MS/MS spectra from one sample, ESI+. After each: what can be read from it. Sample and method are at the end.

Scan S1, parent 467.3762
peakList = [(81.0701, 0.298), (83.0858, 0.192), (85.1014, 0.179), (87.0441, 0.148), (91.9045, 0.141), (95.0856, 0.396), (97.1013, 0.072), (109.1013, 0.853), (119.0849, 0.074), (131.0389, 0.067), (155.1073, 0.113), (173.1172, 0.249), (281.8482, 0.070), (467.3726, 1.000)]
Ion formula probably C28H51O5+. RT 411 s.
Peak assignments: 81.0701 = C6H9+ | 83.0858 = C6H11+ | 85.1014 = C6H13+ | 87.0441 = C4H7O2+ | 95.0856 = C7H11+ | 97.1013 = C7H13+ | 109.1013 = C8H13+ | 119.0849 = C9H11+ | 155.1073 = C9H15O2+ | 173.1172 = C9H17O3+ | 467.3726 = C28H51O5+ precursor

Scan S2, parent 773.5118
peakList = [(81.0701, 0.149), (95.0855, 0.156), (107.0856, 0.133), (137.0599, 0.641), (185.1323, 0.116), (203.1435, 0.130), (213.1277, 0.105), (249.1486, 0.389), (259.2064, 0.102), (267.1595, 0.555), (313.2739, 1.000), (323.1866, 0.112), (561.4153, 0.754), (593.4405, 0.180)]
Ion formula probably C43H75NaO8P+. Another ion of the same compound would help confirm this. RT 469 s.
Peak assignments: 81.0701 = C6H9+ | 95.0855 = C7H11+ | 107.0856 = C8H11+ | 137.0599 = C8H9O2+ | 185.1323 = C14H17+ | 203.1435 = C14H19O+ | 213.1277 = C15H17O+ | 249.1486 = C15H21O3+ | 259.2064 = C18H27O+ | 267.1595 = C15H23O4+ | 313.2739 = C19H37O3+ | 323.1866 = C18H27O5+

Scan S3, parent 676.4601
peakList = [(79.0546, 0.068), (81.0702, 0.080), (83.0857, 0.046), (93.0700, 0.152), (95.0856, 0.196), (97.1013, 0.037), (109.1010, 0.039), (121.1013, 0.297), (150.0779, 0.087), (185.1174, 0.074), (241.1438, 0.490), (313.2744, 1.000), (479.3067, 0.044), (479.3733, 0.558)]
Fragments with one fitting formula: 150.0779 C6H8N5+, 121.1013 C9H13+, 95.0856 C7H11+, 93.0700 C7H9+, 81.0702 C6H9+, 79.0546 C6H7+. RT 432 s.

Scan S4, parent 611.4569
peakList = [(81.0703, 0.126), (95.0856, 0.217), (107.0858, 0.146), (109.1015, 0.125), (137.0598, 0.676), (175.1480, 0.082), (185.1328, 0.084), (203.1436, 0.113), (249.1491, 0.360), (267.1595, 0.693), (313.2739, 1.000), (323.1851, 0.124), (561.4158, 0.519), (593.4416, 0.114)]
Fragments with one fitting formula: 109.1015 C8H13+, 107.0858 C8H11+, 95.0856 C7H11+, 81.0703 C6H9+. RT 474 s.

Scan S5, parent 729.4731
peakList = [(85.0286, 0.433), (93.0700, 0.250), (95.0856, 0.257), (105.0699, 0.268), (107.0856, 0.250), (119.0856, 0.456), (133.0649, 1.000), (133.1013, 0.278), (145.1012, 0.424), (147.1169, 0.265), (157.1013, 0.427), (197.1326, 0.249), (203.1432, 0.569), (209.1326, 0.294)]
Ion formula probably C46H65O7+. RT 465 s.
Peak assignments: 85.0286 = C4H5O2+ | 93.0700 = C7H9+ | 95.0856 = C7H11+ | 105.0699 = C8H9+ | 107.0856 = C8H11+ | 119.0856 = C9H11+ | 133.0649 = C9H9O+ | 133.1013 = C10H13+ | 145.1012 = C11H13+ | 147.1169 = C11H15+ | 157.1013 = C12H13+ | 197.1326 = C15H17+ | 203.1432 = C14H19O+ | 209.1326 = C16H17+

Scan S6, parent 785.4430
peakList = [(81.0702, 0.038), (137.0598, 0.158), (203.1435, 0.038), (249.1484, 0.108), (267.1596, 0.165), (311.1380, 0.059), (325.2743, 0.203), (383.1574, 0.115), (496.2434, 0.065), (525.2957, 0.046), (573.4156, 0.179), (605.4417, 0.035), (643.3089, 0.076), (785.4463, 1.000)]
Fragments with one fitting formula: 81.0702 C6H9+. RT 451 s.

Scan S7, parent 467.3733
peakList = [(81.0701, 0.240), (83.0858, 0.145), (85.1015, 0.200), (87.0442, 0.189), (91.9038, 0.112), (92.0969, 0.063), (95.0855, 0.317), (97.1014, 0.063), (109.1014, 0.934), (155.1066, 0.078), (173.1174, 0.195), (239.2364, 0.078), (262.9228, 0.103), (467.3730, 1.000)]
Ion formula probably C28H51O5+. RT 410 s.
Peak assignments: 81.0701 = C6H9+ | 83.0858 = C6H11+ | 85.1015 = C6H13+ | 87.0442 = C4H7O2+ | 95.0855 = C7H11+ | 97.1014 = C7H13+ | 109.1014 = C8H13+ | 155.1066 = C9H15O2+ | 173.1174 = C9H17O3+ | 239.2364 = C16H31O+ | 467.3730 = C28H51O5+ precursor

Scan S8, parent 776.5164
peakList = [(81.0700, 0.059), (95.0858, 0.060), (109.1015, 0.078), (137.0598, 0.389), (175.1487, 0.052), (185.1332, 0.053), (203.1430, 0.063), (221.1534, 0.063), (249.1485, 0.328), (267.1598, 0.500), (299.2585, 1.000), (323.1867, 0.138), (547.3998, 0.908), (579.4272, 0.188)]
Fragments with one fitting formula: 109.1015 C8H13+, 95.0858 C7H11+, 81.0700 C6H9+. RT 443 s.

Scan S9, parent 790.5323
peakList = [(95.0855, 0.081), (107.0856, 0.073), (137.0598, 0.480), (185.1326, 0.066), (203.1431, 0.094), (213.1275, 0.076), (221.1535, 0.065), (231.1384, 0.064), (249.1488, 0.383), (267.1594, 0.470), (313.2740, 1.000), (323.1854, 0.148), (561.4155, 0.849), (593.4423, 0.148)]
Fragments with one fitting formula: 107.0856 C8H11+, 95.0855 C7H11+. RT 468 s.

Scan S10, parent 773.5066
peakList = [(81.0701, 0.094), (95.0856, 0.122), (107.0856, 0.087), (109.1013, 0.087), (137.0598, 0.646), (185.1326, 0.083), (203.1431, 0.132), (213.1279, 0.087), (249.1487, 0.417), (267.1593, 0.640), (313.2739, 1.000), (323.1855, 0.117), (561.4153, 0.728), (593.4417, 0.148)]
Ion formula probably C41H73O13+. RT 470 s.
Peak assignments: 81.0701 = C6H9+ | 95.0856 = C7H11+ | 107.0856 = C8H11+ | 109.1013 = C8H13+ | 137.0598 = C8H9O2+ | 185.1326 = C14H17+ | 203.1431 = C14H19O+ | 213.1279 = C15H17O+ | 249.1487 = C15H21O3+ | 267.1593 = C15H23O4+ | 313.2739 = C19H37O3+ | 323.1855 = C18H27O5+ | 561.4153 = C34H57O6+ | 593.4417 = C35H61O7+

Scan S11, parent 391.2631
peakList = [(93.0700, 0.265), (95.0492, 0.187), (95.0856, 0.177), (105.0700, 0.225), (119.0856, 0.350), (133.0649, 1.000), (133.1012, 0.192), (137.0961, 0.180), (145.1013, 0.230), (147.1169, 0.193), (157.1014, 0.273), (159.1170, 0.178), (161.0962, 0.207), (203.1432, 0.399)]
Ion formula probably C27H35O2+. RT 409 s.
Ranked candidates for C27H34O2 [M+H]+: CC(C=CC=O)=CC=CC=C(C)C=CC=C(C)C=CC1=C(C)C(=O)CCC1(C)C (in silico) 0.21 | other 0.79
Peak assignments: 93.0700 = C7H9+ | 95.0492 = C6H7O+ | 95.0856 = C7H11+ | 105.0700 = C8H9+ | 119.0856 = C9H11+ | 133.0649 = C9H9O+ | 133.1012 = C10H13+ | 137.0961 = C9H13O+ | 145.1013 = C11H13+ | 147.1169 = C11H15+ | 157.1014 = C12H13+ | 159.1170 = C12H15+ | 161.0962 = C11H13O+ | 203.1432 = C14H19O+

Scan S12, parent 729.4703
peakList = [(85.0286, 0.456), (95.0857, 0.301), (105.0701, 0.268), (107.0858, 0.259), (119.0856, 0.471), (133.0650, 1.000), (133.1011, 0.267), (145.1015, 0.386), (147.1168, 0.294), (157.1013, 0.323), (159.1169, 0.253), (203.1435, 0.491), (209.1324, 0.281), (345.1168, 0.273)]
Ion formula probably C46H65O7+. RT 461 s.
Peak assignments: 85.0286 = C4H5O2+ | 95.0857 = C7H11+ | 105.0701 = C8H9+ | 107.0858 = C8H11+ | 119.0856 = C9H11+ | 133.0650 = C9H9O+ | 133.1011 = C10H13+ | 145.1015 = C11H13+ | 147.1168 = C11H15+ | 157.1013 = C12H13+ | 159.1169 = C12H15+ | 203.1435 = C14H19O+ | 209.1324 = C16H17+

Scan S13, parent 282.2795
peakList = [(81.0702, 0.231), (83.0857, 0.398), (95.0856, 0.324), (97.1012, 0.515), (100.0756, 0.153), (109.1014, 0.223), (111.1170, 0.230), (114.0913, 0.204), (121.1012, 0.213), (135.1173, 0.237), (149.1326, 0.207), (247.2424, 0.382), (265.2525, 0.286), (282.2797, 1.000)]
Tentatively the lipid FA 18:1 amide (C18H35NO, [M+H]+). RT 419 s.
Peak assignments: 81.0702 = C6H9+ | 83.0857 = C6H11+ | 95.0856 = C7H11+ | 97.1012 = C7H13+ | 100.0756 = C5H10NO+ | 109.1014 = C8H13+ | 111.1170 = C8H15+ | 114.0913 = C6H12NO+ | 121.1012 = C9H13+ | 135.1173 = C10H15+ | 149.1326 = C11H17+ | 247.2424 = C18H31+ | 265.2525 = C18H33O+ | 282.2797 = C18H36NO+ precursor

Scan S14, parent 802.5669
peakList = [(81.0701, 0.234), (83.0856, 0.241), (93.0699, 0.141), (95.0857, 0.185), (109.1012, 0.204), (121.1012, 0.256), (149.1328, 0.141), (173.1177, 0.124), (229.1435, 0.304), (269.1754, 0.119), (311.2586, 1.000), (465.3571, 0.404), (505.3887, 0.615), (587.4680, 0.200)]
Fragments with one fitting formula: 173.1177 C9H17O3+, 149.1328 C11H17+, 121.1012 C9H13+, 109.1012 C8H13+, 95.0857 C7H11+, 93.0699 C7H9+, 83.0856 C6H11+, 81.0701 C6H9+. RT 477 s.

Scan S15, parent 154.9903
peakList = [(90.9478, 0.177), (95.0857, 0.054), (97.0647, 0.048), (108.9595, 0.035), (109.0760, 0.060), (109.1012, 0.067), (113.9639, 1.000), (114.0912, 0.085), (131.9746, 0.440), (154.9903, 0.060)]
Probably not a sample metabolite as such: iron adduct ion, FeC4H7N2O+. RT 415 s.

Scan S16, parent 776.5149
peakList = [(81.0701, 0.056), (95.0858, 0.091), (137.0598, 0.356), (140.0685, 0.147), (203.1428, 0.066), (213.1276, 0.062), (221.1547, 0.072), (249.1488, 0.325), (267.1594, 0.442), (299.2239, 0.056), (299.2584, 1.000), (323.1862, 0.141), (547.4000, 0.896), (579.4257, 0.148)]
Fragments with one fitting formula: 95.0858 C7H11+, 81.0701 C6H9+. RT 438 s.

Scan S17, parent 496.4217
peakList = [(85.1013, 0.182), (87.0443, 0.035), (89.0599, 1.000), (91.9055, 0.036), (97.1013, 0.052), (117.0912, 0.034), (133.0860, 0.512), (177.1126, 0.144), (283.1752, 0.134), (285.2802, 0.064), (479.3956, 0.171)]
Tentatively 3,6,9,12,15,18-Hexaoxadotriacontan-1-ol, CCCCCCCCCCCCCCOCCOCCOCCOCCOCCOCCO or a related isomer (C26H54O7, [M+NH4]+). Likely class: Organooxygen compounds. RT 412 s.
Ranked candidates for C26H54O7 [M+NH4]+: 3,6,9,12,15,18-Hexaoxadotriacontan-1-ol, CCCCCCCCCCCCCCOCCOCCOCCOCCOCCOCCO 0.59 | other 0.41
Peak assignments: 85.1013 = C6H13+ | 97.1013 = C7H13+ | 283.1752 = C12H27O7+ | 479.3956 = C26H55O7+

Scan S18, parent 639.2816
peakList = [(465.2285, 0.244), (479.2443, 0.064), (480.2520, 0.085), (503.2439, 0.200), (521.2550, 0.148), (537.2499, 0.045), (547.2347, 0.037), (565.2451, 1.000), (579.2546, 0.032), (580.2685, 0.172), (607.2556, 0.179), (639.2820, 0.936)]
Ion formula probably C36H39N4O7+. RT 463 s.
Peak assignments: 537.2499 = C32H33N4O4+ | 565.2451 = C33H33N4O5+ | 607.2556 = C35H35N4O6+ | 639.2820 = C36H39N4O7+ precursor

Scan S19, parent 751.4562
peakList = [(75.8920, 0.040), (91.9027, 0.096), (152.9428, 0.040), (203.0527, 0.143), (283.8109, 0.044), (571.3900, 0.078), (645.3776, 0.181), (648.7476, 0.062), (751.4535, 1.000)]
Ion formula probably C46H64NaO7+. Another ion of the same compound would help confirm this. RT 467 s.
Peak assignments: 203.0527 = C6H12NaO6+ | 571.3900 = C40H52NaO+ | 751.4535 = C46H64NaO7+ precursor

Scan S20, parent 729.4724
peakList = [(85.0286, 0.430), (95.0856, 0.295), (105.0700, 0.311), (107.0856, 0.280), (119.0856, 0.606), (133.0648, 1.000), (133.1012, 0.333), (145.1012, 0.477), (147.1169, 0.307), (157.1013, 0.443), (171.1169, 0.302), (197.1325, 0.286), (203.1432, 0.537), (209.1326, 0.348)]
Ion formula probably C46H65O7+. RT 453 s.
Peak assignments: 85.0286 = C4H5O2+ | 95.0856 = C7H11+ | 105.0700 = C8H9+ | 107.0856 = C8H11+ | 119.0856 = C9H11+ | 133.0648 = C9H9O+ | 133.1012 = C10H13+ | 145.1012 = C11H13+ | 147.1169 = C11H15+ | 157.1013 = C12H13+ | 171.1169 = C13H15+ | 197.1325 = C15H17+ | 203.1432 = C14H19O+ | 209.1326 = C16H17+

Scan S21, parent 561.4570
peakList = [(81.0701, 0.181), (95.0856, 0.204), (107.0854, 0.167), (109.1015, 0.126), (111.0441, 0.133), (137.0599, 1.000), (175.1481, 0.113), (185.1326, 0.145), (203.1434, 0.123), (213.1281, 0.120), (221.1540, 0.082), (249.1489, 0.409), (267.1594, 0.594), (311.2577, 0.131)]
Fragments with one fitting formula: 111.0441 C6H7O2+, 109.1015 C8H13+, 107.0854 C8H11+, 95.0856 C7H11+, 81.0701 C6H9+. RT 469 s.

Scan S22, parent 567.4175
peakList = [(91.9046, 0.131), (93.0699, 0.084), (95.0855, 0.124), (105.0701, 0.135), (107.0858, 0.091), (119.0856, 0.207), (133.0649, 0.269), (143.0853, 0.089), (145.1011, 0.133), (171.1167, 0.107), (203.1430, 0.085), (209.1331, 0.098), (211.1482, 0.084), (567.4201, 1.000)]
Likely formula C40H54O2 ([M+H]+, ion C40H55O2+). Likely class: Prenol lipids. RT 480 s.
Ranked candidates for C40H54O2 [M+H]+: 3'-Hydroxyechinenone, CC(C=CC=C(C)C=CC1=C(C)CC(O)CC1(C)C)=CC=CC=C(C)C=CC=C(C)C=CC1=C(C)C(=O)CCC1(C)C 0.17 | 4'-hydroxyechinenone, CC(C=CC=C(C)C=CC1=C(C)C(=O)CCC1(C)C)=CC=CC=C(C)C=CC=C(C)C=CC1=C(C)C(O)CCC1(C)C 0.10 | CC(C=CC=C(C)C=CC1=C(C)C(=O)CCC1(C)C)=CC=CC=C(C)C=CC=C(C)C=CC1=C(C)CCC(O)C1(C)C 0.04 | other 0.69
Peak assignments: 93.0699 = C7H9+ | 95.0855 = C7H11+ | 105.0701 = C8H9+ | 107.0858 = C8H11+ | 119.0856 = C9H11+ | 133.0649 = C9H9O+ | 143.0853 = C11H11+ | 145.1011 = C11H13+ | 171.1167 = C13H15+ | 203.1430 = C14H19O+ | 209.1331 = C16H17+ | 211.1482 = C16H19+ | 567.4201 = C40H55O2+ precursor

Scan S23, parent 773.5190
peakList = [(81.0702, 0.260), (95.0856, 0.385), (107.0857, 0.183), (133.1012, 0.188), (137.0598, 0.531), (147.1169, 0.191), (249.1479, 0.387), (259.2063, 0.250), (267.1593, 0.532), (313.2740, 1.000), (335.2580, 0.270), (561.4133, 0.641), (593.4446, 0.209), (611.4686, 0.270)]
Fragments with one fitting formula: 147.1169 C11H15+, 133.1012 C10H13+, 107.0857 C8H11+, 95.0856 C7H11+, 81.0702 C6H9+. RT 468 s.

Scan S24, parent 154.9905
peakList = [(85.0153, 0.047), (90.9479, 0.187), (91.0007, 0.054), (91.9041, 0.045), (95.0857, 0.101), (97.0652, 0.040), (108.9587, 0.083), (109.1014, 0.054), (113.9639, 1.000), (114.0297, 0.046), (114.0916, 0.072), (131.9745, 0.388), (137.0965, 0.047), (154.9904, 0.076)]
Probably not a sample metabolite as such: iron adduct ion, FeC4H7N2O+. RT 428 s.

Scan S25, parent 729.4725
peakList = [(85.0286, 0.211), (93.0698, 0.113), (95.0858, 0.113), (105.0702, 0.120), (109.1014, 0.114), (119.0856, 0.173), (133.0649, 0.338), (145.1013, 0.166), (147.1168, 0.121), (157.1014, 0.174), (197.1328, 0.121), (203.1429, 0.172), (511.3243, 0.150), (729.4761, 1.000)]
Likely formula C46H64O7 ([M+H]+, ion C46H65O7+). RT 476 s.
Peak assignments: 85.0286 = C4H5O2+ | 93.0698 = C7H9+ | 95.0858 = C7H11+ | 105.0702 = C8H9+ | 109.1014 = C8H13+ | 119.0856 = C9H11+ | 133.0649 = C9H9O+ | 145.1013 = C11H13+ | 147.1168 = C11H15+ | 157.1014 = C12H13+ | 197.1328 = C15H17+ | 203.1429 = C14H19O+ | 729.4761 = C46H65O7+ precursor

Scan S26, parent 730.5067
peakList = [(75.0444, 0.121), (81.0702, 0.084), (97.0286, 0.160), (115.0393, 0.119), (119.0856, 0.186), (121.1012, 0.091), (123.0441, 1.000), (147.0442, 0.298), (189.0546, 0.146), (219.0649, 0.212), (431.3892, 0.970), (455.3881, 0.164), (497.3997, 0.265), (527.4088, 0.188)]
Ranked ion formulas (unconfirmed): C46H68NO6+ (score 0.12, explains 100%). Fragments with one fitting formula: 123.0441 C7H7O2+, 121.1012 C9H13+, 119.0856 C9H11+, 115.0393 C5H7O3+, 97.0286 C5H5O2+, 81.0702 C6H9+, 75.0444 C3H7O2+. RT 414 s.

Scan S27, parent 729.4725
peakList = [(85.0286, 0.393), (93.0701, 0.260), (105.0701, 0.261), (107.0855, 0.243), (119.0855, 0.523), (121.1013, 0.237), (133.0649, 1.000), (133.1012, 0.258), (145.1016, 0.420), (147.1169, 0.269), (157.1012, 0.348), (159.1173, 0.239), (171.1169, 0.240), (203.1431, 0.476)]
Likely formula C46H64O7 ([M+H]+, ion C46H65O7+). RT 459 s.
Peak assignments: 85.0286 = C4H5O2+ | 93.0701 = C7H9+ | 105.0701 = C8H9+ | 107.0855 = C8H11+ | 119.0855 = C9H11+ | 121.1013 = C9H13+ | 133.0649 = C9H9O+ | 133.1012 = C10H13+ | 145.1016 = C11H13+ | 147.1169 = C11H15+ | 157.1012 = C12H13+ | 159.1173 = C12H15+ | 171.1169 = C13H15+ | 203.1431 = C14H19O+

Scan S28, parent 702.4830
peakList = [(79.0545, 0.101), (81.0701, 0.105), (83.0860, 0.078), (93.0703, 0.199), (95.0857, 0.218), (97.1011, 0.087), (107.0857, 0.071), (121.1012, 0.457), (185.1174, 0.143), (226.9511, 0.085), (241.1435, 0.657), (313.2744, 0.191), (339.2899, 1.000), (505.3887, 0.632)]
Fragments with one fitting formula: 121.1012 C9H13+, 107.0857 C8H11+, 97.1011 C7H13+, 95.0857 C7H11+, 93.0703 C7H9+, 83.0860 C6H11+, 81.0701 C6H9+, 79.0545 C6H7+. RT 442 s.

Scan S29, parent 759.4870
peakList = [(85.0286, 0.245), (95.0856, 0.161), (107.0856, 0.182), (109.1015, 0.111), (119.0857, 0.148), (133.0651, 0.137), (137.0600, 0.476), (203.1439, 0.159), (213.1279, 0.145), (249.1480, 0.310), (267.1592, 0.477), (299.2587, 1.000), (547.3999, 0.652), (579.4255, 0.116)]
Ranked ion formulas (unconfirmed): C40H71O13+ (score 0.15, explains 100%). Mass differences fit C6H12O6 to 579.4255. Fragments with one fitting formula: 137.0600 C8H9O2+, 119.0857 C9H11+, 109.1015 C8H13+, 107.0856 C8H11+, 95.0856 C7H11+, 85.0286 C4H5O2+. RT 435 s.

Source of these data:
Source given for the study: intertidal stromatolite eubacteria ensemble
Mass spectrometer: Q Exactive
Study design: Stromatolite samples from an intertidal pool were profiled by LC-MS/MS for natural products. Four subsamples (flags) were extracted, and one bulk extract was separated into C18 flash chromatography fractions.
Preparation in this study: Stromatolite extracts and Combiflash C18 fractions analysed by LC-MS/MS on a Q Exactive.
Run details: setting: intertidal pool
Dataset: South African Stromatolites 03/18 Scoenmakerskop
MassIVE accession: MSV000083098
